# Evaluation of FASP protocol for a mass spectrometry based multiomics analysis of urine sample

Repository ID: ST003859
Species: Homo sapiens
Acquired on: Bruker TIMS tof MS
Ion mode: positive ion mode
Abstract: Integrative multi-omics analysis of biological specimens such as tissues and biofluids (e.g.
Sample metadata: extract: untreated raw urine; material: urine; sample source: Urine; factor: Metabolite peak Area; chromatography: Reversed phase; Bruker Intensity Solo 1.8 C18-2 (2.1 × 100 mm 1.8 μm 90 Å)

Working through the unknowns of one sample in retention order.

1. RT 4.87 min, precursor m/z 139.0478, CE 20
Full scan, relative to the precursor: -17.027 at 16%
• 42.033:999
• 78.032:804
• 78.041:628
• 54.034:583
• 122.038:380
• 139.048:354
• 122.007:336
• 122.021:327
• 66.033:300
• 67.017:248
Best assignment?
Best ion formula, uncertain: C6H7N2O2+. This scan alone may not settle the call.
Chance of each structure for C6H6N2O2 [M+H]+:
- 0.14 6-aminonicotinic acid, Nc1ccc(C(=O)O)cn1
- 0.86 not listed
Fragment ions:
- 42.033 = C2H4N+
- 54.034 = C3H4N+
- 66.033 = C4H4N+
- 67.017 = C4H3O+
- 78.032 = C5H4N+
- 139.048 = C6H7N2O2+ (precursor)

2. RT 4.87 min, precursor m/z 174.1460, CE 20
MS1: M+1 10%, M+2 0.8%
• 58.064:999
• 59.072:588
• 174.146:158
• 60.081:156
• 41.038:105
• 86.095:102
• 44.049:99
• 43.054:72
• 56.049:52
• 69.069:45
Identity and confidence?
Ion C9H20NO2+, likely [M+H]+ of C9H19NO2; structure open. Likely class: Carboxylic acids and derivatives.
Chance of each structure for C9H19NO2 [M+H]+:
- 0.25 [(1S)-1-carboxy-3-methylbutyl]-trimethylazanium, CC(C)CC(C(=O)[O-])[N+](C)(C)C
- 0.03 1-carboxypentyl(trimethyl)azanium, CCCCC(C(=O)[O-])[N+](C)(C)C (in silico)
- 0.72 not listed
Fragment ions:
- 41.038 = C3H5+
- 43.054 = C3H7+
- 44.049 = C2H6N+
- 56.049 = C3H6N+
- 58.064 = C3H8N+
- 60.081 = C3H10N+
- 69.069 = C5H9+
- 86.095 = C5H12N+
- 174.146 = C9H20NO2+ (precursor)

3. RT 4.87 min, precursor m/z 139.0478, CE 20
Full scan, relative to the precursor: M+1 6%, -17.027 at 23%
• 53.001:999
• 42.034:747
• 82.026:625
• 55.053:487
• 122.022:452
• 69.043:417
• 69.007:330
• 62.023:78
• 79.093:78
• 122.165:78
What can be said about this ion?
Ion C6H7N2O2+, likely [M+H]+ of C6H6N2O2; structure open. This scan alone may not settle the call.
Chance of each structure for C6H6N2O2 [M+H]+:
- 0.37 6-aminonicotinic acid, Nc1ccc(C(=O)O)cn1
- 0.21 2-aminonicotinic acid, Nc1ncccc1C(=O)O
- 0.42 not listed
Fragment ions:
- 42.034 = C2H4N+
- 53.001 = C3HO+
- 55.053 = C4H7+
- 62.023 = CH4NO2+
- 69.007 = C2HN2O+
- 69.043 = C3H5N2+
- 122.022 = C6H4NO2+

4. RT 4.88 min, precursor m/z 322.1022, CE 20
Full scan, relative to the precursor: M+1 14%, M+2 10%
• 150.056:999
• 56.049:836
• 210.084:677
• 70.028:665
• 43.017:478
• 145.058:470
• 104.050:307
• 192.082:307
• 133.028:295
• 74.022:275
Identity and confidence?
Small ions: 145.058 C5H9N2O3+, 74.022 C2H4NO2+, 70.028 C3H4NO+, 56.049 C3H6N+, 43.017 C2H3O+. No confident formula. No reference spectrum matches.

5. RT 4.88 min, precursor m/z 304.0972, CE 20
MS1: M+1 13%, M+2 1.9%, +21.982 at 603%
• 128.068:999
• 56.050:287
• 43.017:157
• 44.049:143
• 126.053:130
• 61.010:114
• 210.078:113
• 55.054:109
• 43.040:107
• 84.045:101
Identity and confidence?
Neutral losses: C6H8O6 to 128.068. Small ions: 84.045 C4H6NO+, 56.050 C3H6N+, 55.054 C4H7+, 44.049 C2H6N+, 43.017 C2H3O+. No confident formula. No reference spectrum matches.

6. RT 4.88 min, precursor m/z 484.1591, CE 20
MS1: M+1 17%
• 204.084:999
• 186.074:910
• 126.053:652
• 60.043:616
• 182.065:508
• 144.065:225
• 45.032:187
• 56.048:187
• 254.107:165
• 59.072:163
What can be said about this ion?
Best ion formula, uncertain: C18H30NO14+. This scan alone may not settle the call.
Fragment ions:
- 45.032 = C2H5O+
- 56.048 = C3H6N+
- 60.043 = C2H6NO+
- 126.053 = C6H8NO2+
- 144.065 = C6H10NO3+
- 182.065 = C5H12NO6+
- 186.074 = C8H12NO4+
- 204.084 = C8H14NO5+

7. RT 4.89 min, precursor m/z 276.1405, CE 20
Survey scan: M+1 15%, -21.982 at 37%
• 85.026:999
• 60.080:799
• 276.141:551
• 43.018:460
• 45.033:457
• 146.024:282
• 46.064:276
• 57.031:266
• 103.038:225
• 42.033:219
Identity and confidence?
Best ion formula, uncertain: C12H22NO6+. Likely class: Fatty Acyls.
Fragment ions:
- 42.033 = C2H4N+
- 43.018 = C2H3O+
- 45.033 = C2H5O+
- 46.064 = C2H8N+
- 57.031 = C3H5O+
- 60.080 = C3H10N+
- 85.026 = C4H5O2+
- 103.038 = C4H7O3+
- 276.141 = C12H22NO6+ (precursor)

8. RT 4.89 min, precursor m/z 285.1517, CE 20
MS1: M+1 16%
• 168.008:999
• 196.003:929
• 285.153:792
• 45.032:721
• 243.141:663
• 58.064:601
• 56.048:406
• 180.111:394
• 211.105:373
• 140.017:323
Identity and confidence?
Neutral losses: C2H2O to 243.141. Small ions: 58.064 C3H8N+, 56.048 C3H6N+, 45.032 C2H5O+. No confident formula. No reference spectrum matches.

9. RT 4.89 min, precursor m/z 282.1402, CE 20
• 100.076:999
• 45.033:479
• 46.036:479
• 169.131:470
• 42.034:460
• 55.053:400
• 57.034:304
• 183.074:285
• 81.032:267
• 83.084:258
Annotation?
Small ions: 83.084 C6H11+, 57.034 C3H5O+, 55.053 C4H7+, 45.033 C2H5O+, 42.034 C2H4N+. No confident formula. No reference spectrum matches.

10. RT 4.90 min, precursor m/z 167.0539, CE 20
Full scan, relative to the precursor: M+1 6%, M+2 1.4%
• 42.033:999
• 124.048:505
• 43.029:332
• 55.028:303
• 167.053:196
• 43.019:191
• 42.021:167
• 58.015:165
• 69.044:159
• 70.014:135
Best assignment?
The ion is C6H7N4O2+. This scan alone may not settle the call.
Chance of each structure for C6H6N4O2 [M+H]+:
- 0.19 7-methylxanthine, Cn1cnc2nc(O)nc(O)c21
- 0.04 1-methyl-7,9-dihydropurine-6,8-dione, Cn1cnc2[nH]c(=O)[nH]c2c1=O
- 0.77 not listed
Fragment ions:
- 42.033 = C2H4N+
- 43.019 = C2H3O+
- 55.028 = C2H3N2+
- 69.044 = C3H5N2+

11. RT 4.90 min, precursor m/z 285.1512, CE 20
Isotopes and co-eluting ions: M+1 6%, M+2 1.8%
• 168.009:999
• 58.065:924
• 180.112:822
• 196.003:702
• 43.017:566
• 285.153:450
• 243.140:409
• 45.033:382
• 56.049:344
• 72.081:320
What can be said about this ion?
Neutral losses: C2H2O to 243.140. Small ions: 72.081 C4H10N+, 58.065 C3H8N+, 56.049 C3H6N+, 45.033 C2H5O+, 43.017 C2H3O+. No confident formula. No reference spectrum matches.

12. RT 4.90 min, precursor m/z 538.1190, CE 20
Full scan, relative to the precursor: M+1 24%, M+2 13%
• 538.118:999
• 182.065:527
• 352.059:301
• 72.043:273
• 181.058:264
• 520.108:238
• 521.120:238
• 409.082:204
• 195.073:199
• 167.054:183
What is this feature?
Neutral losses: H2O to 520.108, C5H7NO3 to 409.082. Ranked ion formulas (unconfirmed): C23H24NO14+, score 0.61; C27H21N3NaO8+, score 0.10. Under C23H24NO14+: fragment formulas: 520.108 C23H22NO13+, 182.065 C5H12NO6+, 167.054 C5H11O6+, 72.043 C3H6NO+. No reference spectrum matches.

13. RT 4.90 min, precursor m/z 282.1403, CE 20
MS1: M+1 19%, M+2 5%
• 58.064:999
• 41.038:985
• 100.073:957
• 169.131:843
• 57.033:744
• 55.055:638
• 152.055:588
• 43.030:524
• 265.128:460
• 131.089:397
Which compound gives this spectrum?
Small ions: 58.064 C3H8N+, 57.033 C3H5O+, 55.055 C4H7+, 41.038 C3H5+. No confident formula. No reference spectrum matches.

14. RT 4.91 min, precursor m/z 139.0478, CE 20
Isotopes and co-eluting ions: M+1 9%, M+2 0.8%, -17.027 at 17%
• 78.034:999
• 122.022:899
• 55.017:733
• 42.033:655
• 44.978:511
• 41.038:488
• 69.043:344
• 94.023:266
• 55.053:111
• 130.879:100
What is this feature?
Best ion formula, uncertain: C6H7N2O2+. This scan alone may not settle the call.
Fragment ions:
- 41.038 = C3H5+
- 42.033 = C2H4N+
- 55.017 = C3H3O+
- 55.053 = C4H7+
- 69.043 = C3H5N2+
- 78.034 = C5H4N+
- 122.022 = C6H4NO2+

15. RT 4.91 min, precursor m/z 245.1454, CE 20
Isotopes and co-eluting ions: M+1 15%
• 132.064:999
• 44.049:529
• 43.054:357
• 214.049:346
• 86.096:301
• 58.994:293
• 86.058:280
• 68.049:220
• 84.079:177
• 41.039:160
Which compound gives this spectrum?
Best ion formula, uncertain: C11H21N2O4+. Likely class: Carboxylic acids and derivatives. This scan alone may not settle the call.
Chance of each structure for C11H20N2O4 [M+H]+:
- 0.15 CC(C)CC(N)C(=O)N1CC(O)CC1C(=O)O
- 0.12 isoleucyl-hydroxyproline, CCC(C)C(N)C(=O)N1CC(O)CC1C(=O)O
- 0.73 not listed
Fragment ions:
- 41.039 = C3H5+
- 43.054 = C3H7+
- 44.049 = C2H6N+
- 68.049 = C4H6N+
- 84.079 = C5H10N+
- 86.058 = C4H8NO+
- 86.096 = C5H12N+
- 132.064 = C5H10NO3+

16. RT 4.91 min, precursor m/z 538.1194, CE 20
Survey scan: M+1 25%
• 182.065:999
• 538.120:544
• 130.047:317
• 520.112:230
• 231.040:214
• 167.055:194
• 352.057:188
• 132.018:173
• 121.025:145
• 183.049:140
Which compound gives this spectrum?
Neutral losses: H2O to 520.112. No confident formula. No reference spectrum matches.

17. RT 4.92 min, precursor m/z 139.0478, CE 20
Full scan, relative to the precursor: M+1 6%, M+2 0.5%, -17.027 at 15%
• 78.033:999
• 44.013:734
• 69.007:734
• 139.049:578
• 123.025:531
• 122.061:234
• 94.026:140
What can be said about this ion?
Ion C6H7N2O2+, likely [M+H]+ of C6H6N2O2; structure open. This scan alone may not settle the call.
Chance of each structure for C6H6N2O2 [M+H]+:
- 0.14 6-aminonicotinic acid, Nc1ccc(C(=O)O)cn1
- 0.86 not listed
Fragment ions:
- 44.013 = CH2NO+
- 69.007 = C2HN2O+
- 78.033 = C5H4N+
- 139.049 = C6H7N2O2+ (precursor)

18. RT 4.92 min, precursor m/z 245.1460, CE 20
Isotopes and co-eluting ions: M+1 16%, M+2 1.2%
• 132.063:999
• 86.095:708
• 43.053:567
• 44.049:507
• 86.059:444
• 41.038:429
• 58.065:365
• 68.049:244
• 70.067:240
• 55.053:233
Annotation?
Best ion formula, uncertain: C11H21N2O4+. This scan alone may not settle the call.
Chance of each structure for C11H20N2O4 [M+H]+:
- 0.09 CC(C)CC(N)C(=O)N1CC(O)CC1C(=O)O
- 0.09 isoleucyl-hydroxyproline, CCC(C)C(N)C(=O)N1CC(O)CC1C(=O)O
- 0.82 not listed
Fragment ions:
- 41.038 = C3H5+
- 43.053 = C3H7+
- 44.049 = C2H6N+
- 55.053 = C4H7+
- 58.065 = C3H8N+
- 68.049 = C4H6N+
- 86.059 = C4H8NO+
- 86.095 = C5H12N+
- 132.063 = C5H10NO3+

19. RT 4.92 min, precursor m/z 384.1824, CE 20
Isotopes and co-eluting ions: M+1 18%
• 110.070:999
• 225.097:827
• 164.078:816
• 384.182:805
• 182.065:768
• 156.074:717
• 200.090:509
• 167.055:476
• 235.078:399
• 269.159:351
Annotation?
Best ion formula, uncertain: C16H26N5O6+. This scan alone may not settle the call.
Fragment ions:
- 110.070 = C5H8N3+
- 156.074 = C6H10N3O2+
- 225.097 = C9H13N4O3+
- 269.159 = C12H21N4O3+
- 384.182 = C16H26N5O6+ (precursor)

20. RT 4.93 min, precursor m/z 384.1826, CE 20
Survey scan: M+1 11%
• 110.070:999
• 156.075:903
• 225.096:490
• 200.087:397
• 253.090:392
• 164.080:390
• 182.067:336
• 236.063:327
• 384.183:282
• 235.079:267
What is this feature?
Best ion formula, uncertain: C16H26N5O6+. This scan alone may not settle the call.
Fragment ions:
- 110.070 = C5H8N3+
- 156.075 = C6H10N3O2+
- 164.080 = C8H10N3O+
- 200.087 = C4H14N3O6+
- 225.096 = C9H13N4O3+
- 253.090 = C10H13N4O4+
- 384.183 = C16H26N5O6+ (precursor)

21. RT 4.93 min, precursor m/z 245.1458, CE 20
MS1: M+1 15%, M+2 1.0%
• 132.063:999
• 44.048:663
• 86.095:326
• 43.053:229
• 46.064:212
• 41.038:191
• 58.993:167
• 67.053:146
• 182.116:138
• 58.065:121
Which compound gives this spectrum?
Best ion formula, uncertain: C11H21N2O4+. This scan alone may not settle the call.
Chance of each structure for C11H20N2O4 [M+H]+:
- 0.09 CC(C)CC(N)C(=O)N1CC(O)CC1C(=O)O
- 0.09 isoleucyl-hydroxyproline, CCC(C)C(N)C(=O)N1CC(O)CC1C(=O)O
- 0.82 not listed
Fragment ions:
- 41.038 = C3H5+
- 43.053 = C3H7+
- 44.048 = C2H6N+
- 46.064 = C2H8N+
- 58.065 = C3H8N+
- 67.053 = C5H7+
- 86.095 = C5H12N+
- 132.063 = C5H10NO3+
- 182.116 = C10H16NO2+

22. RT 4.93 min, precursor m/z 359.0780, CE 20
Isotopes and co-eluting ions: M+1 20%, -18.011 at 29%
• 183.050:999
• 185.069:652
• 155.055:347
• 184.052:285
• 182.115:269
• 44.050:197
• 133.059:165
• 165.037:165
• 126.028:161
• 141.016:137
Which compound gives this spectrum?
Neutral losses: C6H8O6 to 183.050. Small ions: 44.050 C2H6N+. Ranked ion formulas (unconfirmed): C16H15N4O4S+, score 0.21. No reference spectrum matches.

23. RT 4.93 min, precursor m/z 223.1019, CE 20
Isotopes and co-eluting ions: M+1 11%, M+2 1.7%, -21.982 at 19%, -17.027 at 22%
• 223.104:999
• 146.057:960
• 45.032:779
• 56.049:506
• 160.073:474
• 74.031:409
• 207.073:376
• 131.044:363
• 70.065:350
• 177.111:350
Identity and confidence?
Small ions: 70.065 C4H8N+, 56.049 C3H6N+, 45.032 C2H5O+. Possible markers: 70.065 (proline immonium). Ranked ion formulas (unconfirmed): C9H16N2NaO3+, score 0.10. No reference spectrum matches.

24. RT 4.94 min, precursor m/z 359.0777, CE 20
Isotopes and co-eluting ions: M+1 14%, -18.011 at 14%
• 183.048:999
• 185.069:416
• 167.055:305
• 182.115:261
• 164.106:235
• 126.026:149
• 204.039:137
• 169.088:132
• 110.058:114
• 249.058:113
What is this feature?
Neutral losses: C6H8O6 to 183.048. Ranked ion formulas (unconfirmed): C12H15N4O9+, score 0.10. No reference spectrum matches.

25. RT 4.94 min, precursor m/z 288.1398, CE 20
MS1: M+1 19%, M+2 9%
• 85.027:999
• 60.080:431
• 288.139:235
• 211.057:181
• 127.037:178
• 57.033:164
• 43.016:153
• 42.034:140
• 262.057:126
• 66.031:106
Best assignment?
Best ion formula, uncertain: C13H22NO6+. This scan alone may not settle the call.
Fragment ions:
- 42.034 = C2H4N+
- 43.016 = C2H3O+
- 57.033 = C3H5O+
- 60.080 = C3H10N+
- 85.027 = C4H5O2+
- 127.037 = C6H7O3+
- 211.057 = C10H11O5+
- 288.139 = C13H22NO6+ (precursor)

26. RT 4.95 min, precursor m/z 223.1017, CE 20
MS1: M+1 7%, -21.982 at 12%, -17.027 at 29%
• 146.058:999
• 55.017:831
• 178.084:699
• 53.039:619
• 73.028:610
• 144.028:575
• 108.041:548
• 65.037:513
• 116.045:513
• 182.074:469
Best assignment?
Small ions: 73.028 C3H5O2+, 53.039 C4H5+. No confident formula. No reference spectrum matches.

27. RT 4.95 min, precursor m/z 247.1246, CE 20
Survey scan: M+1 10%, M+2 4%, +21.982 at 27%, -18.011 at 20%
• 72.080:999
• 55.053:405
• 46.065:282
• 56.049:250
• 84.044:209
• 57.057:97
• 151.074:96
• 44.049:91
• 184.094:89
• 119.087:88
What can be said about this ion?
Tentatively gamma-glutamylvaline, CC(C)C(NC(=O)CCC(N)C(=O)O)C(=O)O (C10H18N2O5, [M+H]+). Likely class: Carboxylic acids and derivatives.
Chance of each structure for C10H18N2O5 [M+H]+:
- 0.65 gamma-glutamylvaline, CC(C)C(NC(=O)CCC(N)C(=O)O)C(=O)O
- 0.35 not listed
Fragment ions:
- 44.049 = C2H6N+
- 46.065 = C2H8N+
- 55.053 = C4H7+
- 56.049 = C3H6N+
- 72.080 = C4H10N+
- 84.044 = C4H6NO+
- 119.087 = C9H11+
- 151.074 = C9H11O2+
- 184.094 = C9H14NO3+

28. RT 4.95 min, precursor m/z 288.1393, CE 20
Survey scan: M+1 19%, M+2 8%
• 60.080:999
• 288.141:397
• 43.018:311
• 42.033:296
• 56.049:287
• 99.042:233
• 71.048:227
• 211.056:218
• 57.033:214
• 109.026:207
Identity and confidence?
Best ion formula, uncertain: C13H22NO6+. This scan alone may not settle the call.
Fragment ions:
- 42.033 = C2H4N+
- 43.018 = C2H3O+
- 56.049 = C3H6N+
- 57.033 = C3H5O+
- 60.080 = C3H10N+
- 71.048 = C4H7O+
- 99.042 = C5H7O2+
- 288.141 = C13H22NO6+ (precursor)

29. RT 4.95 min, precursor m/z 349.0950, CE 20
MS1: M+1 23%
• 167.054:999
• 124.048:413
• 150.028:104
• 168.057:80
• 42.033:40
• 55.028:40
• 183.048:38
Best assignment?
Reads as siloxane background ion.

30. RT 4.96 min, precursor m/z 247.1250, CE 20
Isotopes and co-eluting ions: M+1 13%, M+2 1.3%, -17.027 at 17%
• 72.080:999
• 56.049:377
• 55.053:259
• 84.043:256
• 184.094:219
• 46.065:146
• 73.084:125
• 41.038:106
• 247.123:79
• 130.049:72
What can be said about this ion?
Tentatively gamma-glutamylvaline, CC(C)C(NC(=O)CCC(N)C(=O)O)C(=O)O (C10H18N2O5, [M+H]+). Likely class: Carboxylic acids and derivatives.
Chance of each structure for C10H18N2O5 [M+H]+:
- 0.68 gamma-glutamylvaline, CC(C)C(NC(=O)CCC(N)C(=O)O)C(=O)O
- 0.32 not listed
Fragment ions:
- 41.038 = C3H5+
- 46.065 = C2H8N+
- 55.053 = C4H7+
- 56.049 = C3H6N+
- 72.080 = C4H10N+
- 84.043 = C4H6NO+
- 130.049 = C5H8NO3+
